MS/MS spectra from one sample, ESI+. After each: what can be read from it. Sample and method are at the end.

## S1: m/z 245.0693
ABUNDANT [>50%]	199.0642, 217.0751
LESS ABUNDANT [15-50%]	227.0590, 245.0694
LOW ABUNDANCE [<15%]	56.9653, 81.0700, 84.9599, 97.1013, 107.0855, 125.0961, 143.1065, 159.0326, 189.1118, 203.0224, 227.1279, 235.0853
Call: Likely metal adduct ion. Estimated probability 0.62. Eluted at 57 s.

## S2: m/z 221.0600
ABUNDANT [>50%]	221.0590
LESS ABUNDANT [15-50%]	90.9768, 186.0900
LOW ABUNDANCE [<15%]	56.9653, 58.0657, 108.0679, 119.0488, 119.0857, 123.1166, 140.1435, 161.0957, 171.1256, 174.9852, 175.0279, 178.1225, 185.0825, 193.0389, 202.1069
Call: Ion C10H10ClN4+, likely [M+H]+ of C10H9ClN4; structure open. A better scan would help confirm this. Estimated probability 0.82. Eluted at 57 s.
Candidates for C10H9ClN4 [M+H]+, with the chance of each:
  4-N-(5-chloropyrimidin-2-yl)benzene-1,4-diamine, Nc1ccc(Nc2ncc(Cl)cn2)cc1 (0.22)
  Nc1ccc(Nc2nccc(Cl)n2)cc1 (in silico) (0.10)
  4-N-(6-chloropyridazin-3-yl)benzene-1,4-diamine, Nc1ccc(Nc2ccc(Cl)nn2)cc1 (0.03)
  something else (0.65)

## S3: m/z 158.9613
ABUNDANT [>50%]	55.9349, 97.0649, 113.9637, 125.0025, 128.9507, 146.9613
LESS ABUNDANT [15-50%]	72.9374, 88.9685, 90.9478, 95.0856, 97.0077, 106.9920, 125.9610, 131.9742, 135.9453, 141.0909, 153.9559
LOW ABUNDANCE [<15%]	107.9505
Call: Likely inorganic or metal-containing ion. Estimated probability 0.80. Eluted at 58 s.

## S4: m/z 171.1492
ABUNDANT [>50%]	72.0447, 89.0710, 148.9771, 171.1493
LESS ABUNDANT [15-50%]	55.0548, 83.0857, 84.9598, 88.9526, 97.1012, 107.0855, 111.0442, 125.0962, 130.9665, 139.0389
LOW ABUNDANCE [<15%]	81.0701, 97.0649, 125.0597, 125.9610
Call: Fragment formulas: 125.0962 C8H13O+, 97.1012 C7H13+, 89.0710 C3H9N2O+, 83.0857 C6H11+, 72.0447 C3H6NO+, 55.0548 C4H7+. Ion C9H19N2O+, likely [M+H]+ of C9H18N2O; structure open. Estimated probability 0.86. Eluted at 58 s.
Candidates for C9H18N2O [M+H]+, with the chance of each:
  3-Cyclohexyl-1,1-dimethylurea, CN(C)C(=O)NC1CCCCC1 (0.11)
  something else (0.89)

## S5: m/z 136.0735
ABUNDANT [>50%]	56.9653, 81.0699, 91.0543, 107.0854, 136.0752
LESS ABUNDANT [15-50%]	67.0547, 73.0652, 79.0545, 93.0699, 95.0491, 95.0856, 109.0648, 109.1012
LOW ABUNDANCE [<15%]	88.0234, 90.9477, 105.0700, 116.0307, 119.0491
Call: Small ions: 81.0699 C6H9+, 73.0652 C4H9O+, 67.0547 C5H7+. Eluted at 58 s.

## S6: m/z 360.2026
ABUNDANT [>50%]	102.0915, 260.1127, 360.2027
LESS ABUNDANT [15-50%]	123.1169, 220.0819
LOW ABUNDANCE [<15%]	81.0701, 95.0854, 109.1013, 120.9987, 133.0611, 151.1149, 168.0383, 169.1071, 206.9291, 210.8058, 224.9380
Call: Best ion formula, uncertain: C17H30NO7+. A better scan would help confirm this. Estimated probability 0.67. Eluted at 58 s.

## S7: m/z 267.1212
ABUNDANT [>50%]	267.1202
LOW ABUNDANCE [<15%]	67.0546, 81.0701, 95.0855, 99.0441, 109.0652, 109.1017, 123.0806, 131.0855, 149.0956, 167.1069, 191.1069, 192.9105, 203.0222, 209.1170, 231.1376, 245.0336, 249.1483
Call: Small ions: 131.0855 C10H11+, 109.0652 C7H9O+, 95.0855 C7H11+, 81.0701 C6H9+, 67.0546 C5H7+. Eluted at 59 s.

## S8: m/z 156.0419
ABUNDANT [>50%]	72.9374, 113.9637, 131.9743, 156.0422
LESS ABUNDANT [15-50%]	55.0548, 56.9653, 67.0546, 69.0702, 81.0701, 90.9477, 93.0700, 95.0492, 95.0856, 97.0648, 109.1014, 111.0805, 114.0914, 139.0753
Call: The ion is C8H7NNaO+. This ion alone may not settle the call. Much of the strong signal is not assigned to this ion. Eluted at 60 s.

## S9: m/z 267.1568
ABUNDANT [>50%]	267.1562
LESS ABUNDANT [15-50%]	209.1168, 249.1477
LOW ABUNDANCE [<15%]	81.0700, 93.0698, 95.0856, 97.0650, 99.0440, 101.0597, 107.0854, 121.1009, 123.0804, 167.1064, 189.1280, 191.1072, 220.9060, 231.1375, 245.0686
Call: Tentative formulas, best first: C13H24NaO4+ 0.12. Precursor loses H2O to 249.1477. Small ions: 95.0856 C7H11+, 81.0700 C6H9+. Eluted at 61 s.

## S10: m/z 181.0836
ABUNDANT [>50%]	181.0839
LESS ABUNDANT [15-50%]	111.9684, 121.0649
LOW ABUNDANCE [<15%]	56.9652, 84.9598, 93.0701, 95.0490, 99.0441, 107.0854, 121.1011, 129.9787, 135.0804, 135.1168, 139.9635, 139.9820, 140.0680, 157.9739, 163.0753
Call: Best ion formula, uncertain: C8H14NaO3+. The call may need more than this one scan. Eluted at 64 s.

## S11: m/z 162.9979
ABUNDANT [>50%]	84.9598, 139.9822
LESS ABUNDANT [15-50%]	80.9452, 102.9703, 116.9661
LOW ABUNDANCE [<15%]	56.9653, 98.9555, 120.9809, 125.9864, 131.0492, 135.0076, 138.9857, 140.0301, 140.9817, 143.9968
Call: Likely inorganic or metal-containing ion. A better scan would help confirm this. Estimated probability 0.78. Eluted at 64 s.

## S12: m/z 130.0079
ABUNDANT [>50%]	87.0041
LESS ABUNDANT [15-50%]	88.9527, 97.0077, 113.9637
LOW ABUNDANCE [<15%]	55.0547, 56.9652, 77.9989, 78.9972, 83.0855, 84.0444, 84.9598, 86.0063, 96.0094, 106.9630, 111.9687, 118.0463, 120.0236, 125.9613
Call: No annotation. Eluted at 65 s.

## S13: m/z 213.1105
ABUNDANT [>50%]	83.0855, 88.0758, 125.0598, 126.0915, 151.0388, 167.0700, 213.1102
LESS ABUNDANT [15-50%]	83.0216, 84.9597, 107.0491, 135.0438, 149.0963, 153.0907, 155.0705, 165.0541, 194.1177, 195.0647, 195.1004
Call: Precursor loses H2O to 195.1004, C2H6O to 167.0700, C2H4O2 to 153.0907. Small ions: 88.0758 C4H10NO+, 83.0855 C6H11+. Eluted at 66 s.

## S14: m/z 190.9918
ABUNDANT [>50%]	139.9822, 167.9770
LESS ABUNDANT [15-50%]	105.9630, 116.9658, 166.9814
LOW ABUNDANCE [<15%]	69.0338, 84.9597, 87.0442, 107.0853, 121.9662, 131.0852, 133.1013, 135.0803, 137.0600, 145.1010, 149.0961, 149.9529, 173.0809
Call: Likely inorganic or metal-containing ion. Estimated probability 0.80. Eluted at 66 s.

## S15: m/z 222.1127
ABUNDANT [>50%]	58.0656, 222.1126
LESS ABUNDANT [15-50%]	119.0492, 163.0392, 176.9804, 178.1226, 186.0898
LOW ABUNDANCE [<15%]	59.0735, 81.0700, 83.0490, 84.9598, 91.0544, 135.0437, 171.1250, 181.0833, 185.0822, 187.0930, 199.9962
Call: Fragment formulas: 178.1226 C11H16NO+, 58.0656 C3H8N+. Best ion formula, uncertain: C12H16NO3+. Estimated probability 0.84. Eluted at 67 s.
Candidates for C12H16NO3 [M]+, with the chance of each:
  C[N+](C)(C)CC(=O)c1ccc(C(=O)O)cc1 (in silico) (0.12)
  C[N+](C)(C)C(C(=O)O)C(=O)c1ccccc1 (in silico) (0.08)
  something else (0.80)

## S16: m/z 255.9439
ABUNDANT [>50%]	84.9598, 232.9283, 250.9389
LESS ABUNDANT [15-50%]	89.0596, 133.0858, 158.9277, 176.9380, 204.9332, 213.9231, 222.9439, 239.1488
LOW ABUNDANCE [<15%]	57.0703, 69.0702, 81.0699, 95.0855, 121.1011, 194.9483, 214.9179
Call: Likely inorganic or metal-containing ion. Estimated probability 0.80. Eluted at 67 s.

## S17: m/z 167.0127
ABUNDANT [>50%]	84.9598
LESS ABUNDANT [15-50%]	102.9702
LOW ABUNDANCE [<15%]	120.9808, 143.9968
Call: Probably not a sample metabolite as such: calcium adduct ion, CaC5H7N2O2+. Estimated probability 0.89. Eluted at 67 s.

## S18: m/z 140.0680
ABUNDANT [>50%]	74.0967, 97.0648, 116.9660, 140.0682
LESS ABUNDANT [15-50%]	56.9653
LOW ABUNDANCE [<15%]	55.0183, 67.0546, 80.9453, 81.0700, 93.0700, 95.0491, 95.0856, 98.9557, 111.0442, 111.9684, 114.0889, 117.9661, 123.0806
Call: Best ion formula, uncertain: C5H11NNaO2+. The call may need more than this one scan. Much of the strong signal is not assigned to this ion. Eluted at 68 s.

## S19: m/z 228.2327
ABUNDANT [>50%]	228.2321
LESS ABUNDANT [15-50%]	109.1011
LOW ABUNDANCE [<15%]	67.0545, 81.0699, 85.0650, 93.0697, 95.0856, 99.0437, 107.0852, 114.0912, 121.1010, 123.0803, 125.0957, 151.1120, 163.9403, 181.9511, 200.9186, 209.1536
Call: Fragments: 109.1011 C8H13+, 95.0856 C7H11+, 81.0699 C6H9+, 67.0545 C5H7+. The ion is C14H30NO+. Eluted at 69 s.

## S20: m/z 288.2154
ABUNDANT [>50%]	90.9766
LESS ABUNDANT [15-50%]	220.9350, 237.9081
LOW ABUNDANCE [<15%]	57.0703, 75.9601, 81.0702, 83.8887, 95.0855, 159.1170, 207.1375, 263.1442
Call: Likely inorganic or metal-containing ion. Estimated probability 0.80. Eluted at 70 s.

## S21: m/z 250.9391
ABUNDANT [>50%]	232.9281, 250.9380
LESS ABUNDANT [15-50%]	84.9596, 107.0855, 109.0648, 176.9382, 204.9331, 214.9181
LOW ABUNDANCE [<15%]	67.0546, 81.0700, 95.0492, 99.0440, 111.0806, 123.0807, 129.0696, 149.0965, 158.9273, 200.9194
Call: Fragments: 232.9281 C4H3NaO6PS+, 204.9331 C3H3NaO5PS+, 176.9382 C2H3NaO4PS+. Best ion formula, uncertain: C4H5NaO7PS+. Estimated probability 0.60. Eluted at 71 s.

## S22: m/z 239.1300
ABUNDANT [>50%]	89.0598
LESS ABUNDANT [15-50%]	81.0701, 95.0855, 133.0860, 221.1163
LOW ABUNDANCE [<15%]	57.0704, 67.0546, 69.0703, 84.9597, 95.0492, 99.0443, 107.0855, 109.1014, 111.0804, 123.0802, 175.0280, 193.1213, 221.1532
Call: Tentative formulas, best first: C10H23O4S+ 0.60. The first would be C10H22O4S as [M+H]+. Assuming C10H23O4S+: assigned ions: 95.0855 C7H11+, 89.0598 C4H9O2+, 81.0701 C6H9+. Eluted at 72 s.

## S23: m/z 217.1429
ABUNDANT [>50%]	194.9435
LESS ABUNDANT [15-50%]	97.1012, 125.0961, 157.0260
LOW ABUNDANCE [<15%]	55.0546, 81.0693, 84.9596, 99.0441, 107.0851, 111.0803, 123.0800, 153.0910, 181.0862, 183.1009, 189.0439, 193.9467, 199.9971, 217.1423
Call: Assigned ions: 153.0910 C9H13O2+, 125.0961 C8H13O+, 107.0851 C8H11+, 97.1012 C7H13+. Ion C11H21O4+, likely [M+H]+ of C11H20O4; structure open. Eluted at 72 s.

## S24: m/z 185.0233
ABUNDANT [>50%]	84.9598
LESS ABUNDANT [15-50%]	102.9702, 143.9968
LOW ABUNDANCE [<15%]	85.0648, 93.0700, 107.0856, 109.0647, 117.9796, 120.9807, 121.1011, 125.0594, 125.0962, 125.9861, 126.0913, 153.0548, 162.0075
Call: Probably not a sample metabolite as such: calcium adduct ion, CaC5H9N2O3+. A better scan would help confirm this. Estimated probability 0.91. Eluted at 72 s.

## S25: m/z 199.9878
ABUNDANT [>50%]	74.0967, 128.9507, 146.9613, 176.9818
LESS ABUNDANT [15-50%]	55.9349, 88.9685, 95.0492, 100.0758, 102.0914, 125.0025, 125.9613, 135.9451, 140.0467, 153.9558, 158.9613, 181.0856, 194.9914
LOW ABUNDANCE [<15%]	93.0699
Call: Probably not a sample metabolite as such: iron adduct ion, FeC5H8N2O3+. A better scan would help confirm this. Estimated probability 0.91. Eluted at 75 s.

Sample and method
Species: Homo sapiens
Mass spectrometer: Q Exactive
Sample metadata: method: C18 positive ESI, Q Exactive
Data set: Amerindians UrbanizationGradient
Tags: feces, urine, skin, urban
